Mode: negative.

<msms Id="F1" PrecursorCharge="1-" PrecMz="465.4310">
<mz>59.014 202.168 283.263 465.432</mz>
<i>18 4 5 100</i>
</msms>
Best ion formula, uncertain: C30H57O3-. Elutes at 367 s. Collision energy 30.
Peak formulas, by exact mass: 465.432 precursor | 59.014 C2H3O2-

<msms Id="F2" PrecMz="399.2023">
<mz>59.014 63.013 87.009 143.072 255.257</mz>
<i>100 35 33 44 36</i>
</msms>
Best ion formula, uncertain: C20H31O8-. The spectrum may be mixed. Elutes at 366 s. Collision energy 30.
Peak formulas, by exact mass: 143.072 C7H11O3- | 87.009 C3H3O3- | 59.014 C2H3O2-

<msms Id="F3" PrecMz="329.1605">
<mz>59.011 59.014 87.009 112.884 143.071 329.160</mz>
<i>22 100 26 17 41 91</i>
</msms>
Best ion formula, uncertain: C16H25O7-. Elutes at 367 s. Collision energy 30.
Peak formulas, by exact mass: 329.160 precursor | 143.071 C7H11O3- (loss of C9H14O4) | 87.009 C3H3O3- | 59.014 C2H3O2-

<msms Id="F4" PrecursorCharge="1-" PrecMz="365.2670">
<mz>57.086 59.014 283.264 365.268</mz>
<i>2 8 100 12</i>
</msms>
Best ion formula, uncertain: C20H38NaO4-. This ion alone may not settle the call. Elutes at 367 s. Collision energy 30.
Peak formulas, by exact mass: 365.268 precursor | 283.264 C18H35O2- (loss of C2H3NaO2) | 59.014 C2H3O2-

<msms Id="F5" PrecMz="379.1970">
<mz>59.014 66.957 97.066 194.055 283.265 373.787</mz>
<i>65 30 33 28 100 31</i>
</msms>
The ion is C17H31O9-. This ion alone may not settle the call. Much of the strong signal is not assigned to this ion. Elutes at 366 s. Collision energy 30.

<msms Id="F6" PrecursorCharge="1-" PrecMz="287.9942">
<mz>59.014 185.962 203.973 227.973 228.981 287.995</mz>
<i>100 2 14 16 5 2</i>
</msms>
Formula candidates: C8H8N3O5P2-, score 0.63. Top candidate: [M-H]- of C8H9N3O5P2. Assuming C8H8N3O5P2-: peaks explained: 227.973 C6H4N3O3P2-, 203.973 C4H4N3O3P2-, 59.014 C2H3O2-. Neutral losses: C2H4O2 to 227.973. Elutes at 367 s. Collision energy 30.

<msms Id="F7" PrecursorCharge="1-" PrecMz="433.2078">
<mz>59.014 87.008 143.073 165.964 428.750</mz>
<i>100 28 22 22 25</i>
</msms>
Best ion formula, uncertain: C20H33O10-. Elutes at 367 s. Collision energy 30.
Peak formulas, by exact mass: 87.008 C3H3O3- | 59.014 C2H3O2-

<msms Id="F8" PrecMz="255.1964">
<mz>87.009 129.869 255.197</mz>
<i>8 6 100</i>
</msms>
Best ion formula, uncertain: C15H27O3-. A better scan would help confirm this. The spectrum may be mixed. Elutes at 367 s. Collision energy 30.
Peak formulas, by exact mass: 255.197 precursor | 87.009 C3H3O3- (loss of C12H24)

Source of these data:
Sample origin: Caenorhabditis elegans
MS platform: Thermo Orbitrap ID-X Tribrid
Genotype: wild type
Medium: NGM plates with OP50, 51 mM NaCl
Time: day 1 adult
Method: negative mode lipidomics, C18
Material: whole worms (day 1 adults)
Sample: sample source: C.Elegans tissue
Project: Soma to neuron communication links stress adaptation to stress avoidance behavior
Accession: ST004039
